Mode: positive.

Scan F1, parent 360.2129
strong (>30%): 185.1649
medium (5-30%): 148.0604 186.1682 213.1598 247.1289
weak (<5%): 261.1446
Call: C16H30N3O6+; most likely C16H29N3O6 as [M+H]+. No structure assigned. Class: Polypeptides. Confidence 1.00. Elutes at 0.6 min.
Ranked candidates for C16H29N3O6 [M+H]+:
  Leu-Val-Glu, CC(C)CC(N)C(=O)NC(C(=O)NC(CCC(=O)O)C(=O)O)C(C)C 0.07
  Ile-Val-Glu, CCC(C)C(N)C(=O)NC(C(=O)NC(CCC(=O)O)C(=O)O)C(C)C 0.05
  other 0.88
Annotated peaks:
  148.0604 C5H10NO4+
  185.1649 C10H21N2O+
  213.1598 C11H21N2O2+
  247.1289 C10H19N2O5+
  261.1446 C11H21N2O5+ (C5H9NO lost)

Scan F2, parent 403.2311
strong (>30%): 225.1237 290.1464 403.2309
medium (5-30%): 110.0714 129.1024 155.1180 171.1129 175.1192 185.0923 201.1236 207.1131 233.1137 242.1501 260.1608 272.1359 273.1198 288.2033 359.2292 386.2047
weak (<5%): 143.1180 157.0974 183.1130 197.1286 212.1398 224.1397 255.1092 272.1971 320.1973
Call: Ion formula probably C16H31N6O6+. This ion alone may not settle the call. Confidence 0.55. Elutes at 0.6 min.
Annotated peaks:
  110.0714 C5H8N3+
  143.1180 C7H15N2O+
  155.1180 C8H15N2O+
  157.0974 C7H13N2O2+
  171.1129 C8H15N2O2+
  175.1192 C6H15N4O2+
  183.1130 C9H15N2O2+
  185.0923 C8H13N2O3+
  197.1286 C10H17N2O2+
  201.1236 C9H17N2O3+
  207.1131 C11H15N2O2+
  212.1398 C10H18N3O2+
  224.1397 C11H18N3O2+
  225.1237 C11H17N2O3+
  233.1137 C9H17N2O5+
  242.1501 C11H20N3O3+
  255.1092 C10H15N4O4+
  260.1608 C11H22N3O4+
  272.1359 C10H18N5O4+
  272.1971 C13H26N3O3+
  273.1198 C10H17N4O5+
  288.2033 C12H26N5O3+
  290.1464 C10H20N5O5+
  386.2047 C16H28N5O6+ (NH3 lost)
  403.2309 C16H31N6O6+ (precursor)

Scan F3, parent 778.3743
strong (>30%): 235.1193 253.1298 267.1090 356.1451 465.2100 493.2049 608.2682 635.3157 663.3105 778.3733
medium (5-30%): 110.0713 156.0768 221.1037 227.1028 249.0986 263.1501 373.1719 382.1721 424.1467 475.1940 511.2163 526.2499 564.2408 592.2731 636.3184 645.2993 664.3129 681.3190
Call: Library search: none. No formula scored well. Small ions: 156.0768 C6H10N3O2+, 110.0713 C5H8N3+. Elutes at 0.6 min.

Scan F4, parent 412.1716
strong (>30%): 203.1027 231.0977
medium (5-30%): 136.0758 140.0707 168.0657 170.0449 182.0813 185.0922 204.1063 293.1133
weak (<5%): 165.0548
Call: Tentatively Thr-Glu-Tyr, CC(O)C(N)C(=O)NC(CCC(=O)O)C(=O)NC(Cc1ccc(O)cc1)C(=O)O or a related isomer (C18H25N3O8, [M+H]+). Confidence 0.52. Elutes at 0.6 min.
Ranked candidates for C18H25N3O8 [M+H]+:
  Thr-Glu-Tyr, CC(O)C(N)C(=O)NC(CCC(=O)O)C(=O)NC(Cc1ccc(O)cc1)C(=O)O 0.25
  other 0.75
Annotated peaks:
  136.0758 C8H10NO+
  140.0707 C7H10NO2+
  165.0548 C9H9O3+
  168.0657 C8H10NO3+
  170.0449 C7H8NO4+
  182.0813 C9H12NO3+
  185.0922 C8H13N2O3+
  203.1027 C8H15N2O4+
  231.0977 C9H15N2O5+
  293.1133 C14H17N2O5+

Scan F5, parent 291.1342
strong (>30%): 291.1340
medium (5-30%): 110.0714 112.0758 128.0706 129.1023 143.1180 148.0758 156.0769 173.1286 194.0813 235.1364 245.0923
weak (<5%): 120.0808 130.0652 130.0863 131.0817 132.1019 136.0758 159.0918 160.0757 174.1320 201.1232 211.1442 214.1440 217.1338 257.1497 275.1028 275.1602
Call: C15H19N2O4+; most likely C15H18N2O4 as [M+H]+. No structure assigned. This scan alone may not settle the call. Confidence 0.73. Elutes at 0.6 min.
Ranked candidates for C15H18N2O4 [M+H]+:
  2-(butanoylamino)-3-(5-hydroxy-1H-indol-3-yl)propanoic acid, CCCC(=O)NC(Cc1c[nH]c2ccc(O)cc12)C(=O)O 0.31
  other 0.69
Annotated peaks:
  112.0758 C6H10NO+
  120.0808 C8H10N+
  128.0706 C6H10NO2+
  130.0652 C9H8N+
  130.0863 C6H12NO2+
  131.0817 C5H11N2O2+
  132.1019 C6H14NO2+
  136.0758 C8H10NO+
  143.1180 C7H15N2O+
  148.0758 C9H10NO+
  159.0918 C10H11N2+
  160.0757 C10H10NO+
  194.0813 C10H12NO3+ (C5H7NO lost)
  217.1338 C13H17N2O+ (C2H2O3 lost)
  245.0923 C13H13N2O3+ (C2H6O lost)
  275.1028 C14H15N2O4+ (CH4 lost)
  291.1340 C15H19N2O4+ (precursor)

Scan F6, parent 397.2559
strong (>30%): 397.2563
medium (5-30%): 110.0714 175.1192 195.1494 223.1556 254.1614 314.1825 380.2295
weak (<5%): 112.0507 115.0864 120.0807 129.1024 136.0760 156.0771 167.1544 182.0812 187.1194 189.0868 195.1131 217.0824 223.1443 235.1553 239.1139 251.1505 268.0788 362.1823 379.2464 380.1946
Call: Ion formula probably C18H33N6O4+. This scan alone may not settle the call. Confidence 0.75. Elutes at 0.7 min.
Annotated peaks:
  110.0714 C5H8N3+
  112.0507 C4H6N3O+
  115.0864 C5H11N2O+
  120.0807 C8H10N+
  136.0760 C8H10NO+
  156.0771 C6H10N3O2+
  167.1544 C10H19N2+
  175.1192 C6H15N4O2+
  182.0812 C9H12NO3+
  187.1194 C7H15N4O2+
  189.0868 C7H13N2O4+
  195.1131 C10H15N2O2+
  195.1494 C11H19N2O+
  223.1443 C12H19N2O2+
  223.1556 C11H19N4O+
  235.1553 C12H19N4O+
  239.1139 C10H15N4O3+
  251.1505 C12H19N4O2+
  254.1614 C11H20N5O2+
  314.1825 C13H24N5O4+ (C5H9N lost)
  379.2464 C18H31N6O3+ (H2O lost)
  380.2295 C18H30N5O4+ (NH3 lost)
  397.2563 C18H33N6O4+ (precursor)

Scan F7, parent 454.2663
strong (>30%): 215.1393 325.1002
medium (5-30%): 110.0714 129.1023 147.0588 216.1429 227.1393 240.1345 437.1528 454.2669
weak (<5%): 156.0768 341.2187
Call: Ion formula probably C21H36N5O6+. This spectrum alone may not be enough to confirm it. Confidence 0.64. Elutes at 0.7 min.
Annotated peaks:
  110.0714 C5H8N3+
  156.0768 C6H10N3O2+
  215.1393 C10H19N2O3+
  227.1393 C11H19N2O3+
  240.1345 C11H18N3O3+
  341.2187 C16H29N4O4+
  454.2669 C21H36N5O6+ (precursor)

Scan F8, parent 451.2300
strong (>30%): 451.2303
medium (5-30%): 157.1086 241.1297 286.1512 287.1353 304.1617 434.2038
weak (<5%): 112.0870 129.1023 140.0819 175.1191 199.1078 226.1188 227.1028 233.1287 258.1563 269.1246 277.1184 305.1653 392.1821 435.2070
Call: Tentatively Arg-Glu-Phe, NC(N)=NCCCC(N)C(=O)NC(CCC(=O)O)C(=O)NC(Cc1ccccc1)C(=O)O or a related isomer (C20H30N6O6, [M+H]+). Confidence 0.52. Elutes at 0.7 min.
Ranked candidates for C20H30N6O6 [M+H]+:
  Arg-Glu-Phe, NC(N)=NCCCC(N)C(=O)NC(CCC(=O)O)C(=O)NC(Cc1ccccc1)C(=O)O 0.22
  other 0.78
Annotated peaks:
  112.0870 C5H10N3+
  140.0819 C6H10N3O+
  157.1086 C6H13N4O+
  175.1191 C6H15N4O2+
  199.1078 C9H15N2O3+
  226.1188 C10H16N3O3+
  227.1028 C10H15N2O4+
  233.1287 C13H17N2O2+
  241.1297 C10H17N4O3+
  258.1563 C10H20N5O3+
  269.1246 C11H17N4O4+
  277.1184 C14H17N2O4+
  286.1512 C11H20N5O4+
  287.1353 C11H19N4O5+
  304.1617 C11H22N5O5+
  392.1821 C19H26N3O6+ (CH5N3 lost)
  434.2038 C20H28N5O6+ (NH3 lost)
  451.2303 C20H31N6O6+ (precursor)

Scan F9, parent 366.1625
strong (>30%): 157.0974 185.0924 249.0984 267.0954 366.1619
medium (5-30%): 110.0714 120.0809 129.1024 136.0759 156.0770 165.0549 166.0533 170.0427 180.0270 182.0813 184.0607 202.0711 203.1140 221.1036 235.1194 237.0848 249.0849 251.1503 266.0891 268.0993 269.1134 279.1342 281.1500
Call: C15H25N3NaO6+; most likely C15H25N3O6 as [M+Na]+. No structure assigned. This scan alone may not settle the call. Confidence 0.78. Elutes at 0.7 min.
Ranked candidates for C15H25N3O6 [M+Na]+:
  Pro-Glu-Val, CC(C)C(NC(=O)C(CCC(=O)O)NC(=O)C1CCCN1)C(=O)O 0.19
  other 0.81
Annotated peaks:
  110.0714 C5H8N3+
  120.0809 C8H10N+
  136.0759 C8H10NO+
  156.0770 C6H10N3O2+
  157.0974 C7H13N2O2+
  165.0549 C9H9O3+
  170.0427 C5H9NNaO4+
  180.0270 C6H7NNaO4+
  182.0813 C9H12NO3+
  184.0607 C8H10NO4+
  185.0924 C8H13N2O3+
  202.0711 C8H12NO5+
  237.0848 C9H14N2NaO4+
  249.0849 C10H14N2NaO4+
  267.0954 C10H16N2NaO5+ (C5H9NO lost)
  269.1134 C12H17N2O5+ (C3H8NNaO lost)
  279.1342 C14H19N2O4+ (CH6NNaO2 lost)
  281.1500 C14H21N2O4+ (CH4NNaO2 lost)
  366.1619 C15H25N3NaO6+ (precursor)

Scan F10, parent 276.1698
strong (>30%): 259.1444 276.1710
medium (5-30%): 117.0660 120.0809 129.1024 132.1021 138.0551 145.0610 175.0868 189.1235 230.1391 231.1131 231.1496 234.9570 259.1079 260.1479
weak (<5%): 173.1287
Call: Ion formula probably C15H22N3O2+. Confidence 0.61. Elutes at 0.7 min.
Ranked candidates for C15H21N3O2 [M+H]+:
  3-(4-aminobutyl)-6-benzylpiperazine-2,5-dione, NCCCCC1NC(=O)C(Cc2ccccc2)NC1=O 0.27
  other 0.73
Annotated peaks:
  117.0660 C4H9N2O2+
  120.0809 C8H10N+
  132.1021 C6H14NO2+
  138.0551 C7H8NO2+
  173.1287 C8H17N2O2+
  175.0868 C10H11N2O+
  231.1131 C13H15N2O2+ (C2H7N lost)
  231.1496 C14H19N2O+ (CH3NO lost)
  259.1444 C15H19N2O2+ (NH3 lost)
  276.1710 C15H22N3O2+ (precursor)

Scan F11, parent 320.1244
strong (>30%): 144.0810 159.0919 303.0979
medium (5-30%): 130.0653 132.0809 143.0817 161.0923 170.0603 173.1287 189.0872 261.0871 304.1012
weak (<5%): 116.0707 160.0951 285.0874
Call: Tentatively Tryptophyl-Aspartate, NC(Cc1c[nH]c2ccccc12)C(=O)NC(CC(=O)O)C(=O)O or a related isomer (C15H17N3O5, [M+H]+). Class: Carboxylic acids and derivatives. Confidence 0.69. Elutes at 0.8 min.
Ranked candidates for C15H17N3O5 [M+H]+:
  Tryptophyl-Aspartate, NC(Cc1c[nH]c2ccccc12)C(=O)NC(CC(=O)O)C(=O)O 0.69
  other 0.31
Annotated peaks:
  116.0707 C5H10NO2+
  130.0653 C9H8N+
  132.0809 C9H10N+
  143.0817 C6H11N2O2+
  144.0810 C10H10N+
  159.0919 C10H11N2+
  161.0923 C6H13N2O3+
  170.0603 C11H8NO+
  189.0872 C7H13N2O4+
  261.0871 C13H13N2O4+ (C2H5NO lost)
  285.0874 C15H13N2O4+ (H2O + NH3 lost)
  303.0979 C15H15N2O5+ (NH3 lost)

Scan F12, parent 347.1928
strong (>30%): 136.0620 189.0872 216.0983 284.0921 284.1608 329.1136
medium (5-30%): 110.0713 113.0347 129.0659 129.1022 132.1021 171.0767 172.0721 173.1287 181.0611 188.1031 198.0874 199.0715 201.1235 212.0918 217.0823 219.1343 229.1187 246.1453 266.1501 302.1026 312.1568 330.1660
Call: C14H27N4O6+; most likely C14H26N4O6 as [M+H]+. No structure assigned. Confidence 0.81. Elutes at 0.9 min.
Annotated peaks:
  110.0713 C5H8N3+
  113.0347 C4H5N2O2+
  129.0659 C5H9N2O2+
  132.1021 C6H14NO2+
  171.0767 C7H11N2O3+
  172.0721 C6H10N3O3+
  173.1287 C8H17N2O2+
  181.0611 C8H9N2O3+
  188.1031 C7H14N3O3+
  189.0872 C7H13N2O4+
  198.0874 C8H12N3O3+
  199.0715 C8H11N2O4+
  201.1235 C9H17N2O3+
  212.0918 C10H14NO4+
  216.0983 C8H14N3O4+
  217.0823 C8H13N2O5+
  219.1343 C9H19N2O4+
  229.1187 C10H17N2O4+
  246.1453 C10H20N3O4+
  266.1501 C13H20N3O3+ (CH7NO3 lost)
  284.1608 C13H22N3O4+ (CH5NO2 lost)
  312.1568 C14H22N3O5+ (H2O + NH3 lost)
  330.1660 C14H24N3O6+ (NH3 lost)

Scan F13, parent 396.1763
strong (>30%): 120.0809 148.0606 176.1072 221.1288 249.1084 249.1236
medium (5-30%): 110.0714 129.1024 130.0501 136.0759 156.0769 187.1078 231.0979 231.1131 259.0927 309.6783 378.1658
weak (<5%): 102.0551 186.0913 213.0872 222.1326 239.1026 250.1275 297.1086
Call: Tentatively Phe-Thr-Glu, CC(O)C(NC(=O)C(N)Cc1ccccc1)C(=O)NC(CCC(=O)O)C(=O)O or a related isomer (C18H25N3O7, [M+H]+). Confidence 0.52. Elutes at 0.9 min.
Ranked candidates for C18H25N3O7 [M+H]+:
  Phe-Thr-Glu, CC(O)C(NC(=O)C(N)Cc1ccccc1)C(=O)NC(CCC(=O)O)C(=O)O 0.35
  other 0.65
Annotated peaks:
  102.0551 C4H8NO2+
  110.0714 C5H8N3+
  120.0809 C8H10N+
  130.0501 C5H8NO3+
  136.0759 C8H10NO+
  148.0606 C5H10NO4+
  156.0769 C6H10N3O2+
  176.1072 C11H14NO+
  186.0913 C12H12NO+
  187.1078 C8H15N2O3+
  213.0872 C9H13N2O4+
  221.1288 C12H17N2O2+
  231.0979 C9H15N2O5+
  231.1131 C13H15N2O2+
  239.1026 C11H15N2O4+
  249.1084 C9H17N2O6+
  249.1236 C13H17N2O3+
  259.0927 C10H15N2O6+
  297.1086 C13H17N2O6+ (C5H9NO lost)
  378.1658 C18H24N3O6+ (H2O lost)

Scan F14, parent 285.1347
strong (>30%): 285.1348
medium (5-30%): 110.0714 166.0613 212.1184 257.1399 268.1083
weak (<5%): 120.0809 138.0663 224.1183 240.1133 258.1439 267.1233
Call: Tentatively CYCLO(-HIS-PHE), O=C1NC(Cc2cnc[nH]2)C(=O)NC1Cc1ccccc1 or a related isomer (C15H16N4O2, [M+H]+). Class: Carboxylic acids and derivatives. Confidence 0.65. Elutes at 0.9 min.
Ranked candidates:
  CYCLO(-HIS-PHE), O=C1NC(Cc2cnc[nH]2)C(=O)NC1Cc1ccccc1 as [M+H]+ 0.65
  Phe-his, NC(Cc1ccccc1)C(=O)NC(Cc1cnc[nH]1)C(=O)O as [M+H-H2O]+ 0.07
  other 0.28
Annotated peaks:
  110.0714 C5H8N3+
  120.0809 C8H10N+
  138.0663 C6H8N3O+
  166.0613 C7H8N3O2+
  212.1184 C13H14N3+ (C2H3NO2 lost)
  224.1183 C14H14N3+ (CH3NO2 lost)
  240.1133 C14H14N3O+ (CH3NO lost)
  257.1399 C14H17N4O+ (CO lost)
  267.1233 C15H15N4O+ (H2O lost)
  268.1083 C15H14N3O2+ (NH3 lost)
  285.1348 C15H17N4O2+ (precursor)

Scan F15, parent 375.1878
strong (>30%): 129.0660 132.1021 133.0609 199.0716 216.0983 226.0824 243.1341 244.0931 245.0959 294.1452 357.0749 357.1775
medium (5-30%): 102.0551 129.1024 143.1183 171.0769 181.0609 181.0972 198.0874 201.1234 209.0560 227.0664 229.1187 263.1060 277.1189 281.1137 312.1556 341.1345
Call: Tentatively Glu-Asn-Ile, CCC(C)C(NC(=O)C(CC(N)=O)NC(=O)C(N)CCC(=O)O)C(=O)O or a related isomer (C15H26N4O7, [M+H]+). Confidence 0.51. Elutes at 0.9 min.
Annotated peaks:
  102.0551 C4H8NO2+
  129.0660 C5H9N2O2+
  132.1021 C6H14NO2+
  133.0609 C4H9N2O3+
  143.1183 C7H15N2O+
  171.0769 C7H11N2O3+
  181.0609 C8H9N2O3+
  181.0972 C9H13N2O2+
  198.0874 C8H12N3O3+
  199.0716 C8H11N2O4+
  201.1234 C9H17N2O3+
  216.0983 C8H14N3O4+
  226.0824 C9H12N3O4+
  227.0664 C9H11N2O5+
  229.1187 C10H17N2O4+
  243.1341 C11H19N2O4+
  244.0931 C9H14N3O5+
  277.1189 C14H17N2O4+ (CH10N2O3 lost)
  281.1137 C13H17N2O5+ (C2H10N2O2 lost)
  294.1452 C14H20N3O4+ (CH7NO3 lost)
  312.1556 C14H22N3O5+ (CH5NO2 lost)
  357.1775 C15H25N4O6+ (H2O lost)

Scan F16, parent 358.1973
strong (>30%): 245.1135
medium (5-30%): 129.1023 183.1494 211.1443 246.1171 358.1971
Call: Tentatively Ile-Pro-Glu, CCC(C)C(N)C(=O)N1CCCC1C(=O)NC(CCC(=O)O)C(=O)O or a related isomer (C16H27N3O6, [M+H]+). Confidence 0.52. Elutes at 0.9 min.
Ranked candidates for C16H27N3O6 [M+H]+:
  Ile-Pro-Glu, CCC(C)C(N)C(=O)N1CCCC1C(=O)NC(CCC(=O)O)C(=O)O 0.16
  Leu-Pro-Glu, CC(C)CC(N)C(=O)N1CCCC1C(=O)NC(CCC(=O)O)C(=O)O 0.10
  other 0.74
Annotated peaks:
  183.1494 C10H19N2O+
  211.1443 C11H19N2O2+
  245.1135 C10H17N2O5+
  358.1971 C16H28N3O6+ (precursor)

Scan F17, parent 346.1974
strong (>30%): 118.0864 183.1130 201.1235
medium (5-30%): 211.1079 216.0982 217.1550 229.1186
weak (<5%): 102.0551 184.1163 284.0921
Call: Tentatively Glu-Val-Val, CC(C)C(NC(=O)C(NC(=O)C(N)CCC(=O)O)C(C)C)C(=O)O or a related isomer (C15H27N3O6, [M+H]+). Class: Polypeptides. Confidence 0.57. Elutes at 0.9 min.
Ranked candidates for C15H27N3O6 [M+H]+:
  Glu-Val-Val, CC(C)C(NC(=O)C(NC(=O)C(N)CCC(=O)O)C(C)C)C(=O)O 0.57
  other 0.43
Annotated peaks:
  102.0551 C4H8NO2+
  118.0864 C5H12NO2+
  183.1130 C9H15N2O2+
  201.1235 C9H17N2O3+
  211.1079 C10H15N2O3+
  216.0982 C8H14N3O4+
  217.1550 C10H21N2O3+
  229.1186 C10H17N2O4+

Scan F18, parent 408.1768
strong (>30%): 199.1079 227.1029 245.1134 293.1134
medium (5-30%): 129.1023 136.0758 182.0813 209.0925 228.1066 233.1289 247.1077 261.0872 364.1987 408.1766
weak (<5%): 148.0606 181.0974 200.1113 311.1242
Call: Tentatively Pro-Glu-Tyr, O=C(O)CCC(NC(=O)C1CCCN1)C(=O)NC(Cc1ccc(O)cc1)C(=O)O or a related isomer (C19H25N3O7, [M+H]+). Confidence 0.52. Elutes at 1.0 min.
Ranked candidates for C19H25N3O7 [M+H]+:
  Pro-Glu-Tyr, O=C(O)CCC(NC(=O)C1CCCN1)C(=O)NC(Cc1ccc(O)cc1)C(=O)O 0.30
  other 0.70
Annotated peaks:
  136.0758 C8H10NO+
  148.0606 C5H10NO4+
  181.0974 C9H13N2O2+
  182.0813 C9H12NO3+
  199.1079 C9H15N2O3+
  209.0925 C10H13N2O3+
  227.1029 C10H15N2O4+
  233.1289 C13H17N2O2+
  245.1134 C10H17N2O5+
  247.1077 C13H15N2O3+
  261.0872 C13H13N2O4+
  293.1134 C14H17N2O5+
  311.1242 C14H19N2O6+ (C5H7NO lost)
  408.1766 C19H26N3O7+ (precursor)

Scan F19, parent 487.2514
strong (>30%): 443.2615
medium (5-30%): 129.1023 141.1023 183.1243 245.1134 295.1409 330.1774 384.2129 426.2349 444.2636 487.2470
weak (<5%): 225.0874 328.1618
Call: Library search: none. No formula scored well. Mass differences fit CO2 to 443.2615. Small ions: 141.1023 C7H13N2O+. Elutes at 1.0 min.

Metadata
Organism: Paraburkholderia sp. GV073
Acquired on: Q Exactive
Extract: methanol-water (1:1)
Material: culture supernatant
Strain: Paraburkholderia sp. GV073
Method: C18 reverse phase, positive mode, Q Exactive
Medium: R2A
Study: Populus trees 153 microbial isolates
Keywords: Populus tree, Plant-microbiome
